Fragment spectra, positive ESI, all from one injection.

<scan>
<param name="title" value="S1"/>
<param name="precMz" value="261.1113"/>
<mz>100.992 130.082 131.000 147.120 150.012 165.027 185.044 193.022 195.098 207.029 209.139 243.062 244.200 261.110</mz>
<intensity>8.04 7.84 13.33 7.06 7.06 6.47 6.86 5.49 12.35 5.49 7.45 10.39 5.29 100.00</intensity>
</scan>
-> Best ion formula, uncertain: C13H18NaO4+. A better scan would help confirm this. Retention 4.6 min.

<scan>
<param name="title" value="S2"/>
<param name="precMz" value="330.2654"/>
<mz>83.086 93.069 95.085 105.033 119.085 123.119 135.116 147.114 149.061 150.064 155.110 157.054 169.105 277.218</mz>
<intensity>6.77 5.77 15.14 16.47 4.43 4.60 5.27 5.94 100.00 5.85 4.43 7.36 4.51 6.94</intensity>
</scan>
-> Ion formula C18H36NO4+; adduct and structure open. A better scan would help confirm this. Retention 4.6 min.

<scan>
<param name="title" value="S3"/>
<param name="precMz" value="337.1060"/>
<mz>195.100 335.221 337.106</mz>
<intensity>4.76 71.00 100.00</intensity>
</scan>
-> Ion formula C18H18NaO5+; adduct and structure open. Another ion of the same compound would help confirm this. Retention 4.6 min.

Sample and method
Source: Homo sapiens
Mass spectrometer: maXis
Study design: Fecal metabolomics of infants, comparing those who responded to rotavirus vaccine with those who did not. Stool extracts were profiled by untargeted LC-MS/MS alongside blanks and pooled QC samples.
Extract: 90% ethanol
Treatment: antibiotic use: <6 months
Clinical group: rotavirus vaccine responder
Material: stool
Cesarean delivery: No
Title: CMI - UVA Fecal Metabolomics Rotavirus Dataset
